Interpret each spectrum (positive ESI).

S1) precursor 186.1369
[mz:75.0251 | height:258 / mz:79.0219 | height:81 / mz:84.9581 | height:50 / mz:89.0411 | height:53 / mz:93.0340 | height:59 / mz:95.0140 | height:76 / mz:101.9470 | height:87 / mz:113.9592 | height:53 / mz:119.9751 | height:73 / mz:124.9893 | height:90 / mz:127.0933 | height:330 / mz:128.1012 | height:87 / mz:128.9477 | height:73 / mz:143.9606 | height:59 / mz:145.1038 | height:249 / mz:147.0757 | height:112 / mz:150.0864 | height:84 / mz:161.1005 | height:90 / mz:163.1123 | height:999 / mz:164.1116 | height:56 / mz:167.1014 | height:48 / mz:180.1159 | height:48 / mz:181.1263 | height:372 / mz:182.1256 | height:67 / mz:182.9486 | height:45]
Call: Unknown. Eluted at 237 s.

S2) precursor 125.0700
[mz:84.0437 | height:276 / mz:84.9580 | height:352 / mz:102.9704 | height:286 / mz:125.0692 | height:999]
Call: Ion formula probably C6H9N2O+. This spectrum alone may not be enough to confirm it. Eluted at 262 s.

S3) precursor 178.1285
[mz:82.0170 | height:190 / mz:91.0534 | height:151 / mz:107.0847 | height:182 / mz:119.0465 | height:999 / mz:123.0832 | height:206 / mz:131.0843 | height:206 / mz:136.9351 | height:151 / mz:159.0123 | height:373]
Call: No annotation. Eluted at 339 s.

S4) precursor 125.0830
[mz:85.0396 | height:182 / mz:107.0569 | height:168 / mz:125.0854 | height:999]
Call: Ion formula probably C5H9N4+. A better scan would help confirm this. Eluted at 421 s.

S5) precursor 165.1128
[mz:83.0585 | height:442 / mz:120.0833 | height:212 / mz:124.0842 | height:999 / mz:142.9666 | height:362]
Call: Ion formula probably C8H13N4+. A better scan would help confirm this. Some main peaks are unassigned, so the spectrum may be mixed. Eluted at 447 s.

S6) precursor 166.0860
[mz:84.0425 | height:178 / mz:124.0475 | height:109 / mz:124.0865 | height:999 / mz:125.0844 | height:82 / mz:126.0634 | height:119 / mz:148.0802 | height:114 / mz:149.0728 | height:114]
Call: Ion formula probably C9H12NO2+. A better scan would help confirm this. Eluted at 454 s.

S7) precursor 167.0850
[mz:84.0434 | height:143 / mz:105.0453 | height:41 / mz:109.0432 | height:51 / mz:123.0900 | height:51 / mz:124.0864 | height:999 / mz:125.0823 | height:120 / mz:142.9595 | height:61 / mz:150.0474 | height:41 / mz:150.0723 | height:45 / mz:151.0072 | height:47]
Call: Not annotated. Eluted at 512 s.

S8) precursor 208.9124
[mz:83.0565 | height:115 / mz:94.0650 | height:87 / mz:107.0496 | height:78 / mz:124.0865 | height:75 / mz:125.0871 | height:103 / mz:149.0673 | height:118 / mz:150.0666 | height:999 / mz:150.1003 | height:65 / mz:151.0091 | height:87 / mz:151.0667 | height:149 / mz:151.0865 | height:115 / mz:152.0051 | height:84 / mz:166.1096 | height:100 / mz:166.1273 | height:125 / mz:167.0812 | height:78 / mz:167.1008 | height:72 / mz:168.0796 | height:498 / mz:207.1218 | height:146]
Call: Unassigned. Eluted at 550 s.

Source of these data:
Mass spectrometer: maXis
Study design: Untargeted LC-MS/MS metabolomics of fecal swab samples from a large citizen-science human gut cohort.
Run details: run type: blank
Study: AmericanGut3K dataset
Keywords: Fecal
